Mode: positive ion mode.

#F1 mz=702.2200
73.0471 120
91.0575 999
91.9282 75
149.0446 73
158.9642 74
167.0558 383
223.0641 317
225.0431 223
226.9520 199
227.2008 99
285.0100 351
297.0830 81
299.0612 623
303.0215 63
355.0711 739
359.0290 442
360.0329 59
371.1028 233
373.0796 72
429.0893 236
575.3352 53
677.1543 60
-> Likely siloxane background ion. Confidence 0.95. Elutes at 7.4 min.

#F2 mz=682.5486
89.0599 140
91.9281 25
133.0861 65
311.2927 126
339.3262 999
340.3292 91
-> C36H76NO10+; most likely C36H72O10 as [M+NH4]+. No structure assigned. Confidence 0.85. Elutes at 7.4 min.
Ranked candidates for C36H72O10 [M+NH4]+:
CCCCCCCCCCCCCCCCCCCC(=O)OCCOCCOCCOCCOCCOCCOCCOCCO (in silico), p=18%
CCCCCCCCC=CCCCCCCCCOCCOCCOCCOCCOCCOCCOCCOCCOCCO, p=5%
not listed, p=77%

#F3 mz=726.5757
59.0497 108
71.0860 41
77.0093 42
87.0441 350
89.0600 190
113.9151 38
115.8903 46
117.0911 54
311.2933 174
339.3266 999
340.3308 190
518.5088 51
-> Small ions: 117.0911 C6H13O2+, 89.0600 C4H9O2+, 87.0441 C4H7O2+. Commonly read as 89.0600 (polyethylene glycol unit), though other structures fit. Elutes at 7.4 min.

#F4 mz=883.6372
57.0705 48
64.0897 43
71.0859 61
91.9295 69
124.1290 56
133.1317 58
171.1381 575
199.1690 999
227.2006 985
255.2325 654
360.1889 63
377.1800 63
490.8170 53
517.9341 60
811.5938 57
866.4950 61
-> Small ions: 171.1381 C10H19O2+, 71.0859 C5H11+. Elutes at 7.4 min.

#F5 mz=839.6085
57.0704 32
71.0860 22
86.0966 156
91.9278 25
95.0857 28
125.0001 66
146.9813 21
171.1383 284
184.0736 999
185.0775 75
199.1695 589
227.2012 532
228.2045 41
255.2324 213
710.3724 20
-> Small ions: 171.1383 C10H19O2+, 86.0966 C5H12N+. Elutes at 7.4 min.

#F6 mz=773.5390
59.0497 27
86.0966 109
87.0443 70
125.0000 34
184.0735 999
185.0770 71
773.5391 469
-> Small ions: 87.0443 C4H7O2+, 86.0966 C5H12N+. Elutes at 7.4 min.

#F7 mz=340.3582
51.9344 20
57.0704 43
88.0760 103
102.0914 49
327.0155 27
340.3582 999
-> Assigned ions: 102.0914 C5H12NO+, 88.0760 C4H10NO+. Best ion formula, uncertain: C22H46NO+. Confidence 0.76. Elutes at 7.5 min.
Ranked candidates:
Stearyldiethanolamine, CCCCCCCCCCCCCCCCCCN(CCO)CCO as [M+H-H2O]+, p=9%
4-octadecylmorpholine, CCCCCCCCCCCCCCCCCCN1CCOCC1 as [M+H]+, p=5%
Docosanamide, CCCCCCCCCCCCCCCCCCCCCC(N)=O as [M+H]+, p=5%
not listed, p=81%

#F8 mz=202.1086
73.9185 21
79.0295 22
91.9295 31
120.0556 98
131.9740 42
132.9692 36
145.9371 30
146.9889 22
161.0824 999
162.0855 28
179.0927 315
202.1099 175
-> The ion is C10H12N5+. A better scan would help confirm this. Confidence 0.97. Elutes at 7.6 min.

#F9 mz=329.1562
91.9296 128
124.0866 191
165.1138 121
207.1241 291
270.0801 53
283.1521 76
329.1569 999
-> Mass differences fit CH2O2 to 283.1521. Small ions: 165.1138 C8H13N4+, 124.0866 C6H10N3+. Elutes at 7.9 min.

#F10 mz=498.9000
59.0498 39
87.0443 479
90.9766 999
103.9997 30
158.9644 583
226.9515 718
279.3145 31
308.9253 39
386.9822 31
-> Probably not a sample metabolite as such: salt cluster ion, C7H3O10F6Na6+. Confidence 0.96. Elutes at 7.9 min.

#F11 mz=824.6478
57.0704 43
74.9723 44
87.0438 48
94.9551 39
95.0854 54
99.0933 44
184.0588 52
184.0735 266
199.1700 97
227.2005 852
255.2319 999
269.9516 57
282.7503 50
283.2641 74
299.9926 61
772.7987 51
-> Fragment formulas: 255.2319 C16H31O2+, 227.2005 C14H27O2+, 199.1700 C12H23O2+. Best ion formula, uncertain: C44H90NO12+. Confidence 0.66. Elutes at 8.1 min.
Ranked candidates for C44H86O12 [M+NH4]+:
CCCCCCCCCCCCCC(=O)OCCOCCOCCOCCOCCOCCOCCOCCOCCOC(=O)CCCCCCCCCCC (in silico), p=22%
not listed, p=78%

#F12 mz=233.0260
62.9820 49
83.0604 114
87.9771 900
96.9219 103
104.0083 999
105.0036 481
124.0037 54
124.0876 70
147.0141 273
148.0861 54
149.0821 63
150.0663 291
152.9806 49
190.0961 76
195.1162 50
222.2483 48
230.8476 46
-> No annotation. Elutes at 8.2 min.

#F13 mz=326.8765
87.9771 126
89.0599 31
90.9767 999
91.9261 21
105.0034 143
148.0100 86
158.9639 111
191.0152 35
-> Likely inorganic or metal-containing ion. Confidence 0.65. Elutes at 8.3 min.

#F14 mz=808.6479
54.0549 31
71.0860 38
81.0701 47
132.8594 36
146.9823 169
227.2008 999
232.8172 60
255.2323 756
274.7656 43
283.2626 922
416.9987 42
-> Fragment formulas: 283.2626 C18H35O2+, 255.2323 C16H31O2+, 227.2008 C14H27O2+. Tentatively CCCCCCCCCCCCCCCC(=O)OCCOCCOCCOCCOCCOCCOCCOCCOC(=O)CCCCCCCCCCC or a related isomer (C44H86O11, [M+NH4]+). Class: Glycerolipids. Confidence 0.54. Elutes at 8.3 min.
Ranked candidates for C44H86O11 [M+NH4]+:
CCCCCCCCCCCCCCCC(=O)OCCOCCOCCOCCOCCOCCOCCOCCOC(=O)CCCCCCCCCCC, p=54%
CCCCCCCCCCCCCCCCCC(=O)OCCOCCOCCOCCOCCOCCOCCOCCOC(=O)CCCCCCCCC, p=4%
CCCCCCCCCCCCCC(=O)OCCOCCOCCOCCOCCOCCOCCOCCOC(=O)CCCCCCCCCCCCC (in silico), p=3%
not listed, p=39%

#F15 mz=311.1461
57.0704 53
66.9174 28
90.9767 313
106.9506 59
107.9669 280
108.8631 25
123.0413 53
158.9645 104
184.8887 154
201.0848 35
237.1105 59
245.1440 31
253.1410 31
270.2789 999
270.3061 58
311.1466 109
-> Best ion formula, uncertain: C14H24NaO6+. This spectrum alone may not be enough to confirm it. Much of the strong signal is not assigned to this ion. Elutes at 8.3 min.

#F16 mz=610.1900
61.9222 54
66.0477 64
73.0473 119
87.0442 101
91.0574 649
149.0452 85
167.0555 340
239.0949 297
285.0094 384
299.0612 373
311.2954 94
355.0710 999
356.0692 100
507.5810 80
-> Likely siloxane background ion. Confidence 0.95. Elutes at 8.3 min.

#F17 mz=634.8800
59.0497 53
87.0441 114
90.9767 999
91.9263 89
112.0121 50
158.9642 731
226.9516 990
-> Likely inorganic or metal-containing ion. Confidence 0.80. Elutes at 8.3 min.

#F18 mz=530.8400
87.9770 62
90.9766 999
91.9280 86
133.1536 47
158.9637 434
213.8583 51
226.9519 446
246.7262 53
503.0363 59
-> Probably not a sample metabolite as such: salt cluster ion, C5H9O12Cl2Na7K+. Confidence 0.85. Elutes at 8.4 min.

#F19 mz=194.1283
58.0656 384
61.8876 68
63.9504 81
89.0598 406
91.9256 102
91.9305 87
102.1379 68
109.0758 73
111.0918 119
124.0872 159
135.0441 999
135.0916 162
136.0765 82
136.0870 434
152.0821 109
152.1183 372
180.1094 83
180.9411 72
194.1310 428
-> Best ion formula, uncertain: C10H16N3O+. This ion alone may not settle the call. Confidence 0.67. Elutes at 8.4 min.

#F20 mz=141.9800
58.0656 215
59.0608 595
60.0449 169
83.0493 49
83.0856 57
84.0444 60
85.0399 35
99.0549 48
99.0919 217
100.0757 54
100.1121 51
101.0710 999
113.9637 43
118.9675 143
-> No annotation. Elutes at 8.6 min.

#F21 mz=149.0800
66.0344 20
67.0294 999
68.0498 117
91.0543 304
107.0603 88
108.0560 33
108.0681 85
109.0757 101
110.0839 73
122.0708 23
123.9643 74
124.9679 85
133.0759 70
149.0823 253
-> Main product ions: 68.0498 C4H6N+, 67.0294 C3H3N2+. C7H9N4+; most likely C7H8N4 as [M+H]+. No structure assigned. Confidence 0.89. Elutes at 8.7 min.

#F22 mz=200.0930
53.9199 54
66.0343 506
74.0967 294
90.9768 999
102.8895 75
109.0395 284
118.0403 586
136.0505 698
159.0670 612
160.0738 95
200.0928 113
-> The ion is C10H10N5+. A better scan would help confirm this. Elutes at 9.0 min.

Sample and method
Study organism: Homo sapiens
MS platform: Q Exactive
Preparation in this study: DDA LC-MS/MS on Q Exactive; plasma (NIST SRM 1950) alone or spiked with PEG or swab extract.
Method: DDA, Q Exactive
Dataset: KendrickMassFilter EvaluationDataset PUBLIC
Repository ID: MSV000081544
